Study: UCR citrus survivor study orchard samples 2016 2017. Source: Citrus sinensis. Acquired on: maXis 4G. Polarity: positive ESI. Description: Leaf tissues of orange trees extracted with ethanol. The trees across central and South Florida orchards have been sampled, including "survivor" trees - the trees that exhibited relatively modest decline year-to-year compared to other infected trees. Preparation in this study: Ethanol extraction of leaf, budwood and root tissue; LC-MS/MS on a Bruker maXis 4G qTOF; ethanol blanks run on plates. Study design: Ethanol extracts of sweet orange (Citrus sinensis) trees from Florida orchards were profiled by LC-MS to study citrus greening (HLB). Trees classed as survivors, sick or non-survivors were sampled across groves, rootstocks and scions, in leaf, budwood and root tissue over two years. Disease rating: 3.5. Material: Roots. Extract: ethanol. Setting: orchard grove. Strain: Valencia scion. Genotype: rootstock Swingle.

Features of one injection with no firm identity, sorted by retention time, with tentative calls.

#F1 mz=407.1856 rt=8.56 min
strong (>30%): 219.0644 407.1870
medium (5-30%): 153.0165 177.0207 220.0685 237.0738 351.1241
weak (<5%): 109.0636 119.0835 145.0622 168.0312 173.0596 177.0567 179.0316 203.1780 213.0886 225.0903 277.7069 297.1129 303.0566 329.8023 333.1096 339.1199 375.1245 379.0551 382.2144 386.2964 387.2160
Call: Best ion formula, uncertain: C25H27O5+. This scan alone may not settle the call.
Annotated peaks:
  407.1870 C25H27O5+ precursor
  351.1241 C21H19O5+ (C4H8 lost)
  237.0738 C12H13O5+
  219.0644 C12H11O4+
  173.0596 C11H9O2+
Chance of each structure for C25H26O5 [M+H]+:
  CC(C)=CCc1cccc(C2CC(=O)c3c(O)cc4c(c3O2)C=CC(C)(C)O4)c1O (0.21)
  CC(C)=CCc1cc(C2CC(=O)c3c(O)cc4c(c3O2)C=CC(C)(C)O4)ccc1O (0.05)
  CC(C)=CCC1C(=O)c2c(O)cc3c(c2OC1c1ccc(O)cc1)C=CC(C)(C)O3 (0.04)
  CC(C)=CCc1cc(C2CC(=O)c3c(cc4c(c3O)C=CC(C)(C)O4)O2)ccc1O (0.03)
  none of these (0.67)

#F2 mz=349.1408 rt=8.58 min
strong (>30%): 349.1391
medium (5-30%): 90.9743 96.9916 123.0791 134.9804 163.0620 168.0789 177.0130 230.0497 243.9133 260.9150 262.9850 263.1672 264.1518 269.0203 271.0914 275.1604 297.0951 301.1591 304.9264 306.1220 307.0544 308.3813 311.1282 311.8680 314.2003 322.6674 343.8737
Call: Best ion formula, uncertain: C20H22NaO4+. Another ion of the same compound would help confirm this.

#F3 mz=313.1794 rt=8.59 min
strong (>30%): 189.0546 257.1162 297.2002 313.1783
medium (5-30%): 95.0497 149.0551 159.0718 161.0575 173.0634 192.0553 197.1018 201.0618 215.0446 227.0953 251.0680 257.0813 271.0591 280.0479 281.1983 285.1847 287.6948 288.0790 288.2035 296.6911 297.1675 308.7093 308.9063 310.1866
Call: Best ion formula, uncertain: C20H25O3+.

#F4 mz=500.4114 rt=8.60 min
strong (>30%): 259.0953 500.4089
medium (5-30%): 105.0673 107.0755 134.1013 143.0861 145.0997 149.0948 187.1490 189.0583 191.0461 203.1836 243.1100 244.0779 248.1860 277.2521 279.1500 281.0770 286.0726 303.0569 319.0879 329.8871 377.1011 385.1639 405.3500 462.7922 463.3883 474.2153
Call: Low-mass fragments fit 143.0861 C11H11+. Formula: undetermined. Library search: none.

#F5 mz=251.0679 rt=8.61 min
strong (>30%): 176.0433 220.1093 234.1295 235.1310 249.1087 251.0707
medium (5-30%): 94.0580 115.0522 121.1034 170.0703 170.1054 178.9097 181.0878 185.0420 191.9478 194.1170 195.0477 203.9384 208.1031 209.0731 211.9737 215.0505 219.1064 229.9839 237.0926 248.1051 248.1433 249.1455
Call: The ion is C14H12NaO3+. Another ion of the same compound would help confirm this. Much of the strong signal is not assigned to this ion.

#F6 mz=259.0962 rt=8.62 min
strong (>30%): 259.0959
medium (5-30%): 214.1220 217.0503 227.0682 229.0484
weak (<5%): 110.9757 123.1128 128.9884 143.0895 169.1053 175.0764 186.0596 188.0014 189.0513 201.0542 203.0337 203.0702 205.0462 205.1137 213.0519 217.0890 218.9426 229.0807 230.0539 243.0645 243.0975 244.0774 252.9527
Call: The ion is C15H15O4+. This scan alone may not settle the call.

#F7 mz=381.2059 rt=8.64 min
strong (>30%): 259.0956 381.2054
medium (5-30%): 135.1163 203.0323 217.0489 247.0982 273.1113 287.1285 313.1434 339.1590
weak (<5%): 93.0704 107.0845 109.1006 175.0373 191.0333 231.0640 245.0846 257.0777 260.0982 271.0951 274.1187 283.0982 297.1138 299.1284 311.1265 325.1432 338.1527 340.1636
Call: Ion C24H29O4+, likely [M+H]+ of C24H28O4; structure open.
Annotated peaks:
  381.2054 C24H29O4+ precursor
  339.1590 C21H23O4+ (C3H6 lost)
  325.1432 C20H21O4+ (C4H8 lost)
  313.1434 C19H21O4+ (C5H8 lost)
  311.1265 C19H19O4+ (C5H10 lost)
  299.1284 C18H19O4+ (C6H10 lost)
  297.1138 C18H17O4+ (C6H12 lost)
  287.1285 C17H19O4+ (C7H10 lost)
  283.0982 C17H15O4+ (C7H14 lost)
  273.1113 C16H17O4+
  271.0951 C16H15O4+
  259.0956 C15H15O4+
  247.0982 C14H15O4+
  231.0640 C13H11O4+
  217.0489 C12H9O4+
  203.0323 C11H7O4+
  191.0333 C10H7O4+
  175.0373 C10H7O3+
  135.1163 C10H15+
  109.1006 C8H13+
  107.0845 C8H11+
  93.0704 C7H9+
Chance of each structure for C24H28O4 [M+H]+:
  Kinocoumarin, C=CC(C)(C)C1=Cc2c(c(C(C)(C)C=C)c3oc(=O)ccc3c2O)OC1(C)C (0.09)
  Clausarin, C=CC(C)(C)c1cc2c(O)c3c(c(C(C)(C)C=C)c2oc1=O)OC(C)(C)C=C3 (0.06)
  none of these (0.85)

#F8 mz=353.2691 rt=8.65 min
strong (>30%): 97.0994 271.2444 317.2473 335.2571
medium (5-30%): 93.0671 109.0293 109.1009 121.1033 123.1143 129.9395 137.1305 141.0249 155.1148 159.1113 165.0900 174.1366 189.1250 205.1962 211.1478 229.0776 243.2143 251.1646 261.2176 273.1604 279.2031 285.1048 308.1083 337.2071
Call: The ion is C21H37O4+. Much of the strong signal is not assigned to this ion.

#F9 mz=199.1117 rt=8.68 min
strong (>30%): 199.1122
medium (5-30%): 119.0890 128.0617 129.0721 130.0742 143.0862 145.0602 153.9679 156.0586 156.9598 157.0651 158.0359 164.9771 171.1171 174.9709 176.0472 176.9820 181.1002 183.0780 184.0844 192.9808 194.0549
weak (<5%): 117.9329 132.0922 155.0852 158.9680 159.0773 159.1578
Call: Best ion formula, uncertain: C14H15O+.

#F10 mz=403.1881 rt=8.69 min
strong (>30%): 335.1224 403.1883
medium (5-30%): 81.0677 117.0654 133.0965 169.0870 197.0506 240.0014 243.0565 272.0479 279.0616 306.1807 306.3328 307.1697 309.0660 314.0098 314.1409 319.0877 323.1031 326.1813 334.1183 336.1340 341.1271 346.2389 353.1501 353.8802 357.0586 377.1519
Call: Best ion formula, uncertain: C24H28NaO4+. Another ion of the same compound would help confirm this.

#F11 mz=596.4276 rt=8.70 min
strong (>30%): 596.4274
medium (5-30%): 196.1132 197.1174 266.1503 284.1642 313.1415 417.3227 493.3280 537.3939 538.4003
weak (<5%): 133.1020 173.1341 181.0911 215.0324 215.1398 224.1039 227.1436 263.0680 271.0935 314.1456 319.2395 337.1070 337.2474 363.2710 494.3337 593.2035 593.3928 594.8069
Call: Low-mass fragments fit 133.1020 C10H13+. Candidate ion formulas, none certain: C30H63NO8P+ (88% of fragment height). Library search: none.

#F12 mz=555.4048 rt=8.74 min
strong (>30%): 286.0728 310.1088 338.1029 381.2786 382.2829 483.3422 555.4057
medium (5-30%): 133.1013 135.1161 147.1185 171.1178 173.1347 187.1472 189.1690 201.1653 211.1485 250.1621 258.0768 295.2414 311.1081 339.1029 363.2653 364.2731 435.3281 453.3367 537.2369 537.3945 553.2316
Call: Ion C35H55O5+, likely [M+H-2H2O]+ of C35H58O7; structure open.

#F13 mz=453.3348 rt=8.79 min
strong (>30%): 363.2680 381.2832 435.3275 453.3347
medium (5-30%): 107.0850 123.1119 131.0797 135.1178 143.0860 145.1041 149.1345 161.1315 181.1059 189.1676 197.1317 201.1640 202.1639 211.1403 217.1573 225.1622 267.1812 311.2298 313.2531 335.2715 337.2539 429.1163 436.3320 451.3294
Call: Best ion formula, uncertain: C30H45O3+.

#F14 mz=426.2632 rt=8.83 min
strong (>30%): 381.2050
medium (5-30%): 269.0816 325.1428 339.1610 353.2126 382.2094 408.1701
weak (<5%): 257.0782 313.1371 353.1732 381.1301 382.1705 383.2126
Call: Best ion formula, uncertain: C26H36NO4+. This scan alone may not settle the call.
Annotated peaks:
  381.2050 C24H29O4+ (C2H7N lost)
  353.2126 C23H29O3+ (C3H7NO lost)
  339.1610 C21H23O4+ (C5H13N lost)
  325.1428 C20H21O4+
  269.0816 C16H13O4+

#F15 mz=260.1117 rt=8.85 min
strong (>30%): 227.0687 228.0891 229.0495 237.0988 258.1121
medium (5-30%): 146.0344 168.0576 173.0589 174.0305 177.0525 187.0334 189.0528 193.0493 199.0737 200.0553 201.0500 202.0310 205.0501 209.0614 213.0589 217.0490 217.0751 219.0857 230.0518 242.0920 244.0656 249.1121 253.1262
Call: Probably not a sample metabolite as such: calcium adduct ion, CaC11H24O2S+.

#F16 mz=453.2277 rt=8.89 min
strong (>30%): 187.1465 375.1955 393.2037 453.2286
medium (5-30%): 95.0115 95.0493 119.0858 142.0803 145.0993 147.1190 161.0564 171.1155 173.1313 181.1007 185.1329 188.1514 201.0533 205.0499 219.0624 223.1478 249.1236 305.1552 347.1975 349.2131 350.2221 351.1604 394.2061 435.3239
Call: Best ion formula, uncertain: C27H33O6+.
Annotated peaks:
  453.2286 C27H33O6+ precursor
  393.2037 C25H29O4+ (C2H4O2 lost)
  375.1955 C25H27O3+ (C2H6O3 lost)
  351.1604 C22H23O4+
  349.2131 C24H29O2+
  347.1975 C24H27O2+
  305.1552 C21H21O2+
  223.1478 C17H19+
  205.0499 C11H9O4+
  201.0533 C12H9O3+
  187.1465 C14H19+
  185.1329 C14H17+
  181.1007 C14H13+
  173.1313 C13H17+
  171.1155 C13H15+
  119.0858 C9H11+
  95.0493 C6H7O+
  95.0115 C5H3O2+
Chance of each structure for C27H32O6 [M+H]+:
  CC(=O)OC1CCC2(C)C3=CCC4(C)C(C(C)=O)CCC4C34C=CC2(C1)C1C(=O)OC(=O)C14 (0.20)
  none of these (0.80)

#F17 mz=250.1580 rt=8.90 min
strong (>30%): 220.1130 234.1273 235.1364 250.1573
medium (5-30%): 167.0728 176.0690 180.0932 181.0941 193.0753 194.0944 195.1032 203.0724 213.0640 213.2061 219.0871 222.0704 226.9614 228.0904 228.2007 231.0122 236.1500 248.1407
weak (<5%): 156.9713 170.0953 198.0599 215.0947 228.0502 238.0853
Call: Ion C18H20N+, likely [M+H]+ of C18H19N; structure open.

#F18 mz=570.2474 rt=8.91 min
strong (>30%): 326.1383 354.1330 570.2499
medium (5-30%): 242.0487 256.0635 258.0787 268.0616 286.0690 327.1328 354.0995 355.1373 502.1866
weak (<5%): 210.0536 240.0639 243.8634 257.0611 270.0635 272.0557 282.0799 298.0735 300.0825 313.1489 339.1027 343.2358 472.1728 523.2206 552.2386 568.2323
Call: Losses from the precursor: H2O to 552.2386, C5H8 to 502.1866. Candidate ion formulas, none certain: C26H40N3O9S+ (100% of fragment height). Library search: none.

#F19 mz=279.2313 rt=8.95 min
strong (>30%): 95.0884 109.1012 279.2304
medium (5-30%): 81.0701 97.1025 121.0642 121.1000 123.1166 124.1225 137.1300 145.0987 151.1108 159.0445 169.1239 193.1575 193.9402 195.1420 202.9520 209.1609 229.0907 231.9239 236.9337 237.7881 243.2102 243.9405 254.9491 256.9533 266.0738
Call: Best ion formula, uncertain: C18H31O2+.
